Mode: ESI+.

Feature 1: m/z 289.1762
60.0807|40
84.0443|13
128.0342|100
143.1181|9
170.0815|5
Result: Tentative composition C13H25N2O5+. Confidence 0.57. Eluted at 139 s.

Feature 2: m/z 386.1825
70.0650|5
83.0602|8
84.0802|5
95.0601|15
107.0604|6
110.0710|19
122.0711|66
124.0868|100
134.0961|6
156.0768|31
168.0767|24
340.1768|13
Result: Losses from the precursor: CH2O2 to 340.1768. Tentative composition C19H24N5O4+. Confidence 0.83. Eluted at 137 s.

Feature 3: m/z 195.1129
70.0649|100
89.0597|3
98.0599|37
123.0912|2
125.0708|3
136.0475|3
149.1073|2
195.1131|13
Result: [M+H]+ of C10H14N2O2; a weak lead is O=C1C2CCCN2C(=O)C2CCCN12 or something close to it. Class: Carboxylic acids and derivatives. Confidence 0.61. Eluted at 135 s.
Structure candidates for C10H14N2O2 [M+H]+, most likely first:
- O=C1C2CCCN2C(=O)C2CCCN12 (0.61)
- C=CCC1NC(=O)C2CCCN2C1=O (0.04)
- none of these (0.35)

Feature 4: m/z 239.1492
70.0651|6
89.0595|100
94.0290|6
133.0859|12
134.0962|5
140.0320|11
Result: Likely pentaethylene glycol, OCCOCCOCCOCCOCCO (C10H22O6, [M+H]+). Class: Organooxygen compounds. Confidence 0.86. Eluted at 139 s.
Structure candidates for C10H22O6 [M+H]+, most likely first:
- pentaethylene glycol, OCCOCCOCCOCCOCCO (0.86)
- none of these (0.14)

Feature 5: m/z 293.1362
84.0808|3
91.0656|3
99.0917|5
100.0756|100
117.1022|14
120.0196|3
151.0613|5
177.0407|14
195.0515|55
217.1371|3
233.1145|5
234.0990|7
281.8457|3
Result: Small ions: 117.1022 C5H13N2O+, 100.0756 C5H10NO+. Formula candidates: C12H17N6O3+, score 0.54. If right, neutral C12H16N6O3, [M+H]+. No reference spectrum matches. Eluted at 136 s.

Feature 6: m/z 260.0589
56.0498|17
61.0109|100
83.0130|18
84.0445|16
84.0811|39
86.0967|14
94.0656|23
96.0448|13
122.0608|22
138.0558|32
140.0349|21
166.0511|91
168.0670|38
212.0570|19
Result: Ion C10H14NO5S+, likely [M+H]+ of C10H13NO5S; structure open. Class: Carboxylic acids and derivatives. Confidence 0.82. Eluted at 139 s.

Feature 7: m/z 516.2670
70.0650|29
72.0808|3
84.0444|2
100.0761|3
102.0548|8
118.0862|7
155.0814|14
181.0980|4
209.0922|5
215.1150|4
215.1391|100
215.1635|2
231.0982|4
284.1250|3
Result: Tentative composition C22H38N5O9+. This ion alone may not settle the call. Confidence 0.55. Eluted at 136 s.

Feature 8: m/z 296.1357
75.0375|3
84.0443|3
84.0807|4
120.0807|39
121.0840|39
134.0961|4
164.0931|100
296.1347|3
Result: Losses from the precursor: C5H8O4 to 164.0931. [M+H]+ of C12H17N5O4; a weak lead is n6-ethyladenosine, CCNc1ncnc2c1ncn2C1OC(CO)C(O)C1O or something close to it. Class: Purine nucleosides. Confidence 0.66. Eluted at 134 s.
Structure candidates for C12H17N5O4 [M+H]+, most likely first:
- N6,N6-Dimethyladenosine, CN(C)c1ncnc2c1ncn2C1OC(CO)C(O)C1O (0.16)
- n6-ethyladenosine, CCNc1ncnc2c1ncn2C1OC(CO)C(O)C1O (0.03)
- none of these (0.81)

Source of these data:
Species: Amycolatopsis japonicum
Instrument: Orbitrap ID-X
Preparation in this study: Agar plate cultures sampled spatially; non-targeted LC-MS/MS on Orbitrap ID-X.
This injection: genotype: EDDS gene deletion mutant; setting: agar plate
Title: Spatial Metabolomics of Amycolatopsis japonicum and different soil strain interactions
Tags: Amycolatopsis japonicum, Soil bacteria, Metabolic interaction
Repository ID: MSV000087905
